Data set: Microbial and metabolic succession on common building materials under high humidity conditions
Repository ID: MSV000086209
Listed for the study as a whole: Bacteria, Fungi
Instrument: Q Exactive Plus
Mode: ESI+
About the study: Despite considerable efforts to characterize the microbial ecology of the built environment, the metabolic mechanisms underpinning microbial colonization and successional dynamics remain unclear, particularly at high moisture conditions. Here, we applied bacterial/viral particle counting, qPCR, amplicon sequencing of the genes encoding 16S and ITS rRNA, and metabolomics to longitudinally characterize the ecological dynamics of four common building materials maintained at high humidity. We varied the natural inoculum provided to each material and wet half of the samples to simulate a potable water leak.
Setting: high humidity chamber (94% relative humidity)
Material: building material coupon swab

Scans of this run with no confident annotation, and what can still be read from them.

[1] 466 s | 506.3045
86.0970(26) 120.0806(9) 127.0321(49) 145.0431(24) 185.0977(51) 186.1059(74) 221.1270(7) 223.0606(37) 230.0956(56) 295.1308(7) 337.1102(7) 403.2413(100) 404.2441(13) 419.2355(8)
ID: Fragments with one fitting formula: 120.0806 C8H10N+, 86.0970 C5H12N+. Commonly read as 86.0970 (leucine or isoleucine immonium), though other structures fit. Formula: undetermined. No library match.

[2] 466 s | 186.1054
60.0814(11)(C3H10N+) 81.0701(6)(C6H9+) 93.0701(8)(C7H9+ loss of CH7N3S) 95.0854(4)(C7H11+ loss of CH5N3S) 107.0856(12) 109.1013(6) 121.1011(12) 122.1040(4) 123.1164(5) 125.0958(6) 127.0322(35)(C5H7N2S+ loss of C3H9N) 139.1114(6) 167.1060(5) 186.1053(100)(C8H16N3S+ precursor)
ID: Tentative composition C8H16N3S+.

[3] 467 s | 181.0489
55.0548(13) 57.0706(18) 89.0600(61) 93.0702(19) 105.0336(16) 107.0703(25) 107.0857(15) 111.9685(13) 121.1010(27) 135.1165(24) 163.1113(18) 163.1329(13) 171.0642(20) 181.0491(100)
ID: Tentative composition C9H9O4+.

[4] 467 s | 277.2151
67.0548(22)(C5H7+) 79.0546(46)(C6H7+) 81.0703(29)(C6H9+) 93.0702(72)(C7H9+) 95.0858(23)(C7H11+) 107.0856(42)(C8H11+) 115.0390(21) 121.1010(31)(C9H13+) 129.0180(19) 133.1008(21)(C10H13+) 135.1165(40)(C10H15+) 149.1321(27)(C11H17+) 157.0491(100) 277.2154(28)(C18H29O2+ precursor)
ID: Composition C18H29O2+; not identified further.

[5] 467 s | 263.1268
95.0858(42)(C7H11+) 107.0855(42)(C8H11+) 109.1011(53)(C8H13+) 121.1012(40)(C9H13+) 123.0803(100)(C8H11O+) 125.0963(36)(C8H13O+) 127.0322(61) 153.0901(44)(C9H13O2+) 186.1048(62) 193.0861(41)(C11H13O3+ loss of C4H6O) 209.1528(88) 217.1227(39)(C14H17O2+ loss of CH2O2) 245.1163(42)(C15H17O3+ loss of H2O) 263.1285(38)(C15H19O4+ precursor)
ID: C15H19O4+; most likely C15H18O4 as [M+H]+. No structure assigned.

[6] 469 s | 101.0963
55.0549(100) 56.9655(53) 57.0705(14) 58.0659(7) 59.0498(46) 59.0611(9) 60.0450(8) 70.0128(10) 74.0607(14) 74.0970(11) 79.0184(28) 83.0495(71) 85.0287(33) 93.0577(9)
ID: Tentative composition C6H13O+. A better scan would help confirm this.

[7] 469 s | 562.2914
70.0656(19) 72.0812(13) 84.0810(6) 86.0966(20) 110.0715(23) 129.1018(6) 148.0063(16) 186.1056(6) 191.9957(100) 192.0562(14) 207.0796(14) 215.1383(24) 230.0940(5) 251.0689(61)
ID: Fragments with one fitting formula: 86.0966 C5H12N+, 84.0810 C5H10N+, 72.0812 C4H10N+, 70.0656 C4H8N+. Commonly read as 86.0966 (leucine or isoleucine immonium), 70.0656 (proline immonium), though other structures fit. Formula: undetermined. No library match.

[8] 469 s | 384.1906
93.0701(16)(C7H9+) 95.0607(10)(C5H7N2+) 121.1011(100)(C9H13+) 176.1181(16)(C10H14N3+) 185.0978(16) 185.1320(6)(C14H17+) 186.1056(9) 203.1423(19)(C14H19O+) 214.1585(10)(C15H20N+) 231.1378(21)(C15H19O2+) 294.1953(43)(C19H24N3+ loss of C2H2O4) 296.2103(28) 310.1140(10) 340.2022(18)(C20H26N3O2+ loss of CO2)
ID: Tentative composition C21H26N3O4+.

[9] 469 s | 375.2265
70.0660(6)(C4H8N+) 81.0704(7)(C6H9+) 107.0854(6)(C8H11+) 121.1011(100)(C9H13+) 123.0803(7)(C8H11O+) 123.1166(6)(C9H15+) 163.0759(7)(C10H11O2+) 167.1064(7)(C10H15O2+) 185.0979(8) 202.1582(6)(C14H20N+) 329.2220(25)(C20H29N2O2+ loss of CH2O2) 331.2375(20)(C20H31N2O2+ loss of CO2) 332.2384(7) 375.2260(33)(C21H31N2O4+ precursor)
ID: C21H31N2O4+; most likely C21H30N2O4 as [M+H]+. No structure assigned.

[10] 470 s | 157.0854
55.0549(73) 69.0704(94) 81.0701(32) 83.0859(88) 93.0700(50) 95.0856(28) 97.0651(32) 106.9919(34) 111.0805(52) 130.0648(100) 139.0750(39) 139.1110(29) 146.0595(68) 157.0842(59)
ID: Losses from the precursor: H2O to 139.0750, CH2O2 to 111.0805, CH2O2 + H2O to 93.0700, C2H2O3 to 83.0859. Fragments with one fitting formula: 111.0805 C7H11O+, 97.0651 C6H9O+, 95.0856 C7H11+, 93.0700 C7H9+, 83.0859 C6H11+, 81.0701 C6H9+, 69.0704 C5H9+. Formula: undetermined. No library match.

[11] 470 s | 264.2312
56.0502(1)(C3H6N+) 74.0606(14)(C3H8NO+) 95.0856(1)(C7H11+) 97.1012(1)(C7H13+) 109.1011(1)(C8H13+) 125.0961(1)(C8H13O+) 173.0594(1) 193.0852(1) 201.1266(1) 264.2315(100)(C17H30NO+ precursor)
ID: C17H30NO+; most likely C17H29NO as [M+H]+. No structure assigned.
Candidates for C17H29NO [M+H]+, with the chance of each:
Victoxinine, C=C1C2CN(CCO)CC3C2C(C(C)C)CCC13C, p=0.38
N-spiro[3.4]octan-8-yl-6-oxaspiro[4.5]decan-9-amine, C1CCC2(C1)CC(NC1CCCC13CCC3)CCO2, p=0.03
not listed, p=0.59

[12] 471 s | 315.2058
91.0546(7)(C7H7+) 92.0576(3) 149.0230(2) 155.0852(6)(C12H11+) 173.0955(6)(C12H13O+) 183.0800(3)(C13H11O+) 201.0924(2) 227.1542(3)(C15H19N2+ loss of C4H8O2) 241.1692(2)(C16H21N2+ loss of C3H6O2) 242.1767(13)(C16H22N2+•) 259.1434(17)(C15H19N2O2+ loss of C4H8) 300.1826(14)(C18H24N2O2+•) 301.1847(1) 315.2054(100)(C19H27N2O2+ precursor)
ID: Tentative composition C19H27N2O2+.

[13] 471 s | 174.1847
55.0550(39)(C4H7+) 69.0705(27)(C5H9+) 83.0859(95)(C6H11+ loss of C4H13NO) 97.0652(8) 97.1016(19)(C7H13+ loss of C3H11NO) 111.0804(43) 129.0908(25) 130.0653(18) 131.0855(7) 139.0751(39) 147.0807(8) 156.1749(14)(C10H22N+ loss of H2O) 157.0857(43) 174.1847(100)(C10H24NO+ precursor)
ID: C10H24NO+; most likely C10H23NO as [M+H]+. No structure assigned.
Candidates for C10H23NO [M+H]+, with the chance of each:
1-aminodecan-5-ol, CCCCCC(O)CCCCN, p=0.15
not listed, p=0.85

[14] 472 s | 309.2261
55.0548(5)(C4H7+) 57.0342(5)(C3H5O+) 59.0498(100)(C3H7O+) 81.0703(6)(C6H9+) 101.0599(5)(C5H9O2+) 111.0438(5)(C6H7O2+) 123.0806(5)(C8H11O+) 147.0800(5)(C10H11O+) 157.1009(6)(C12H13+) 175.1115(6) 199.1482(6) 245.1542(5) 255.1259(5) 298.9934(5)
ID: Tentatively PPG (5), CC(O)COC(C)COC(C)COC(C)COC(C)CO (C15H32O6, [M+H]+).
Candidates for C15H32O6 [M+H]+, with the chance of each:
PPG (5), CC(O)COC(C)COC(C)COC(C)COC(C)CO, p=0.52
CC(O)COC(C)COCC(C)OCC(C)OCC(C)O, p=0.09
CC(O)COCC(C)OC(C)COCC(C)OC(C)CO, p=0.06
not listed, p=0.33

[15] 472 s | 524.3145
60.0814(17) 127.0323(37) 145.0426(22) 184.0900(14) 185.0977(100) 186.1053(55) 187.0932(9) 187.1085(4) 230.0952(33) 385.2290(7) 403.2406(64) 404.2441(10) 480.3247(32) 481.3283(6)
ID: Losses from the precursor: CO2 to 480.3247. Fragments with one fitting formula: 60.0814 C3H10N+. Formula: undetermined. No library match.

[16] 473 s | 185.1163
81.0703(29)(C6H9+) 84.9600(97) 93.0702(51)(C7H9+ loss of C3H8O3) 107.0856(61)(C8H11+ loss of C2H6O3) 121.1010(88)(C9H13+ loss of CH2O2 + H2O) 125.0596(31)(C7H9O2+ loss of C3H8O) 125.0959(39)(C8H13O+ loss of C2H4O2) 127.0321(65) 139.1112(48)(C9H15O+ loss of CH2O2) 143.0631(39) 153.0541(100) 154.0624(31) 167.1077(66) 185.1142(50)
ID: C10H17O3+; most likely C10H16O3 as [M+H]+. No structure assigned.

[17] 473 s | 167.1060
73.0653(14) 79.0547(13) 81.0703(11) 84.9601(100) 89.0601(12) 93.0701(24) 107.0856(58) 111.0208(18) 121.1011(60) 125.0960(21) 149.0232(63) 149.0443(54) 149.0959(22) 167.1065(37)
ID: C10H15O2+; most likely C10H14O2 as [M+H]+. No structure assigned.

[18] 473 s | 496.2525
107.0492(100)(C7H7O+) 108.0529(4) 133.0645(20)(C9H9O+) 147.0801(11)(C10H11O+) 161.0953(5)(C11H13O+) 185.0976(32) 187.1113(28)(C13H15O+) 281.1525(8)
ID: [M+NH4]+ of C25H34O9; a weak lead is OCC1OC(OC(CCc2ccc(O)cc2)CC(O)CCc2ccc(O)cc2)C(O)C(O)C1O or something close to it.
Candidates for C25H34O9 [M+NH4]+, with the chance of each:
OCC1OC(OC(CCc2ccc(O)cc2)CC(O)CCc2ccc(O)cc2)C(O)C(O)C1O, p=0.50
OCC1OC(OC(CCc2ccc(O)cc2)C(O)CCCc2ccc(O)cc2)C(O)C(O)C1O, p=0.06
not listed, p=0.44

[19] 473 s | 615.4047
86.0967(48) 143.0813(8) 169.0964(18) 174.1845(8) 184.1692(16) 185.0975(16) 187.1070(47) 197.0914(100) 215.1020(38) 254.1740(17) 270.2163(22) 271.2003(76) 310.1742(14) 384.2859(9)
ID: Fragments with one fitting formula: 174.1845 C10H24NO+, 143.0813 C6H11N2O2+, 86.0967 C5H12N+. Commonly read as 86.0967 (leucine or isoleucine immonium), though other structures fit. Formula: undetermined. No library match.

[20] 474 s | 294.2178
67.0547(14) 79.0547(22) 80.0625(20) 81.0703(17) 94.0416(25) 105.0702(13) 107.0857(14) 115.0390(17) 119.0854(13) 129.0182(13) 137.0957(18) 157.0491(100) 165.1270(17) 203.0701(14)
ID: Fragments with one fitting formula: 137.0957 C9H13O+, 119.0854 C9H11+, 107.0857 C8H11+, 105.0702 C8H9+, 81.0703 C6H9+, 79.0547 C6H7+, 67.0547 C5H7+. Formula: undetermined. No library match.

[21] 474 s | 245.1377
55.0548(19)(C4H7+) 67.0547(26)(C5H7+) 79.0547(23)(C6H7+) 81.0703(19)(C6H9+) 83.0860(19)(C6H11+) 97.1013(78)(C7H13+) 107.0855(29)(C8H11+) 121.1013(22)(C9H13+) 125.0958(100)(C8H13O+) 141.0909(19)(C8H13O2+) 171.1010(59)(C9H15O3+ loss of C3H6O2) 189.1120(23)(C9H17O4+ loss of C3H4O) 227.1267(44)(C12H19O4+ loss of H2O) 245.1367(39)(C12H21O5+ precursor)
ID: Composition C12H21O5+; not identified further. A better scan would help confirm this.
Candidates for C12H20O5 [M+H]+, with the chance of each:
O=C(O)CCCCCCCC(=O)OCC1CO1 (in silico), p=0.07
not listed, p=0.93

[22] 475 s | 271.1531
67.0546(12)(C5H7+) 81.0702(20)(C6H9+) 93.0701(32)(C7H9+) 107.0857(15)(C8H11+) 111.0805(23)(C7H11O+) 129.0907(13)(C7H13O2+) 137.0596(36)(C8H9O2+) 163.0747(100) 175.0748(21)(C11H11O2+ loss of C3H12O3) 179.1060(19)(C11H15O2+ loss of C3H8O3) 189.0909(26)(C12H13O2+ loss of C2H10O3) 189.1268(13)(C13H17O+ loss of CH6O4) 217.1216(23)(C14H17O2+ loss of 3 H2O) 235.1321(18)(C14H19O3+ loss of 2 H2O)
ID: Tentative composition C14H23O5+.

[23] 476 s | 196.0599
89.0600(8) 93.0706(4)(C7H9+) 95.0859(4) 107.0855(5) 113.9636(5) 133.1009(4) 135.1162(5) 154.0495(100)(C7H8NO3+ loss of C2H2O) 182.0444(80)(C8H8NO4+ loss of CH2) 183.0481(5) 196.0600(32)(C9H10NO4+ precursor)
ID: C9H10NO4+; most likely C9H9NO4 as [M+H]+. No structure assigned.
Candidates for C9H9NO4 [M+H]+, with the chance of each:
COC(=O)c1cccc(C(=O)OC)n1, p=0.31
not listed, p=0.69

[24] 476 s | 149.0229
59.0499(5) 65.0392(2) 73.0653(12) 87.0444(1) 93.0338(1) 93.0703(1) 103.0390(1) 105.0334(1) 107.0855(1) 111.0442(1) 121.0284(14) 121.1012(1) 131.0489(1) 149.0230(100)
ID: Composition C8H5O3+; not identified further.

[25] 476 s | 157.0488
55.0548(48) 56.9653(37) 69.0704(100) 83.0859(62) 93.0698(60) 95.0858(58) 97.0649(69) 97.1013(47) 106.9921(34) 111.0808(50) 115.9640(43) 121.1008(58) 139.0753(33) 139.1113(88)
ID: Tentative composition C7H9O4+. Much of the strong signal is not assigned to this ion.

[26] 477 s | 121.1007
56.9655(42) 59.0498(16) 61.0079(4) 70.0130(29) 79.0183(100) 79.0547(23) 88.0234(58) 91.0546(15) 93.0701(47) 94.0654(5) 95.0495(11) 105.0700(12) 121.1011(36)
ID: Composition C9H13+; not identified further. A better scan would help confirm this. Much of the strong signal is not assigned to this ion.

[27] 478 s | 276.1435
60.0814(6)(C3H10N+) 93.0702(7)(C7H9+) 95.0858(7)(C7H11+) 107.0492(7)(C7H7O+) 107.0855(26)(C8H11+) 115.0388(8)(C5H7O3+) 127.0321(17) 149.0954(9)(C10H13O+) 157.0492(32)(C7H9O4+) 167.1061(100)(C10H15O2+) 185.0975(11) 186.1054(21) 230.0954(8) 241.1064(7)(C12H17O5+ loss of H2O + NH3)
ID: Tentative composition C12H22NO6+.
Candidates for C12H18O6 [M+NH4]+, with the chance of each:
CC1(C(=O)O)CC(C)(C(=O)O)CC(C)(C(=O)O)C1, p=0.15
not listed, p=0.85

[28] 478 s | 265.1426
67.0546(25)(C5H7+) 74.0606(100) 101.0597(27)(C5H9O2+) 109.1014(67)(C8H13+) 119.0855(27)(C9H11+) 131.0853(25)(C10H11+) 173.1313(34) 191.1066(45)(C12H15O2+ loss of C3H6O2) 201.1271(82)(C14H17O+ loss of CH2O2 + H2O) 219.1374(45)(C14H19O2+ loss of CH2O2) 229.1217(61)(C15H17O2+ loss of 2 H2O) 229.1430(39) 247.1318(78)(C15H19O3+ loss of H2O) 265.1422(74)(C15H21O4+ precursor)
ID: C15H21O4+; most likely C15H20O4 as [M+H]+. No structure assigned.
Candidates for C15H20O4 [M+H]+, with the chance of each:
C=C1C(=O)OCC1CC=C(C)CC1CC(C)C(=O)O1, p=0.44
not listed, p=0.56

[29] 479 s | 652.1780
155.0811(9)(C7H11N2O2+) 165.0541(53)(C9H9O3+) 177.0324(6) 199.0709(26)(C8H11N2O4+) 209.0442(4)(C10H9O5+) 213.0211(15)(C9H9O4S+) 223.0053(12) 250.0160(38) 307.0374(13)(C13H11N2O5S+) 315.0314(5) 347.0568(11) 351.0627(6) 353.0417(100) 354.0458(8)
ID: Tentative composition C28H34N3O13S+.
